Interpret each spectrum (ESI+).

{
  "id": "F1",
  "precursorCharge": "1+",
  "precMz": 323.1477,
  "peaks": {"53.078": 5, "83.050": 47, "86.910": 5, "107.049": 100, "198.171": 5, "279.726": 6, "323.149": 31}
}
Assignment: Tentative composition C17H23O6+. Possibly formed in the source. (p = 0.80). Retention time: 8.5 min.

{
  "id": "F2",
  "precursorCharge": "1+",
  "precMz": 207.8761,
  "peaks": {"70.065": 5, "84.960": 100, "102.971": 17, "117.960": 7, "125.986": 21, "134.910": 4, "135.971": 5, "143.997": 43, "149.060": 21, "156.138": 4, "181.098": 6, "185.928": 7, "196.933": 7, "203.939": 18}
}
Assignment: Likely inorganic or metal-containing ion. (p = 0.80). Retention time: 12.1 min.

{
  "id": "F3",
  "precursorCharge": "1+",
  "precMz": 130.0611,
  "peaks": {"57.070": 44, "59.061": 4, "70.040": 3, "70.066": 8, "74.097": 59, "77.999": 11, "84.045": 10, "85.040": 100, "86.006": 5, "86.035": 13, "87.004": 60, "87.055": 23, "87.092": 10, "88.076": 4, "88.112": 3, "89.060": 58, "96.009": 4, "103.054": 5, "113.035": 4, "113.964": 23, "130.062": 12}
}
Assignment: Mass differences fit HNCO to 87.055, CH3NO to 85.040. Fragments: 87.055 C3H7N2O+, 85.040 C3H5N2O+. Ion C4H8N3O2+, likely [M+H]+ of C4H7N3O2; structure open. Retention time: 11.7 min.

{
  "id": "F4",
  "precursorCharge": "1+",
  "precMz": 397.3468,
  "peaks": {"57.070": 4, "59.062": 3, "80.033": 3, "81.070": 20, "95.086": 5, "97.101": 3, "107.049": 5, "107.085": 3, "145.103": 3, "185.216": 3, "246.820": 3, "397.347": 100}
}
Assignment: Tentative composition C28H45O+. (p = 0.74). Retention time: 9.6 min.
Candidates for C28H44O [M+H]+, with the chance of each: 0.20 CC(C)CCCC(C)C1CCC2C3CC45C=CC(=O)C4CCC5(C)C3CCC12C | 0.13 CC(C)C(C)C=CC(C)C1CCC2C3CC(=O)C45CC4CCC5(C)C3CCC12C | 0.07 CC(C)C(C)C=CC(C)C1CCC2C3=CC(O)C45CC4CCC5(C)C3CCC21C | 0.04 campesta-3,5-dien-7-one, CC(C)C(C)CCC(C)C1CCC2C3C(=O)C=C4C=CCCC4(C)C3CCC12C | 0.56 none of these

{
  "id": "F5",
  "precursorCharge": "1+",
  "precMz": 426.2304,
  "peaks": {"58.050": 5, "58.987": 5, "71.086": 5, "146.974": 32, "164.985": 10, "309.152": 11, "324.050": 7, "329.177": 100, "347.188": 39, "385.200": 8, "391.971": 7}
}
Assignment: By mass alone: 71.086 C5H11+. Candidate ion formulas, none certain: C24H33N3O2P+ (score 0.15, explains 71%). Retention time: 7.8 min.

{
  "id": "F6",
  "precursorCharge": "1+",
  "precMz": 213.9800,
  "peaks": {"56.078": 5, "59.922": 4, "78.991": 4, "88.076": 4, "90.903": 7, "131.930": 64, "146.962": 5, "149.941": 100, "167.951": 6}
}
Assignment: Likely inorganic or metal-containing ion. (p = 0.80). Retention time: 9.0 min.

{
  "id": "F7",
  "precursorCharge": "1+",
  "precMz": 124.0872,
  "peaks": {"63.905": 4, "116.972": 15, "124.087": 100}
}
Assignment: The ion is C6H10N3+. A better scan would help confirm this. Retention time: 10.8 min.

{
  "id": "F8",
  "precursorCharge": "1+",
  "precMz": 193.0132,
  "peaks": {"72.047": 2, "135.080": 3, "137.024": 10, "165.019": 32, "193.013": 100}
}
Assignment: Mass differences fit CO to 165.019. Ion C9H5O5+, likely [M+H]+ of C9H4O5; structure open. (p = 0.86). Retention time: 10.1 min.
Candidates for C9H4O5 [M+H]+, with the chance of each: 0.41 Trimellitic anhydride, O=C(O)c1ccc2c(c1)C(=O)OC2=O | 0.07 furo[3,4-g][1,3]benzodioxole-6,8-dione, O=C1OC(=O)c2c1ccc1c2OCO1 | 0.06 2-hydroxy-5,6-dioxo-1-benzofuran-3-carbaldehyde, O=Cc1c(O)oc2c1=CC(=O)C(=O)C=2 | 0.46 none of these

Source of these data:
Sample origin: Homo sapiens
Mass spectrometer: Q Exactive
This injection: material: saliva; extract: 80% methanol; time: waking
Study: SEED - Saliva Dataset
Accession: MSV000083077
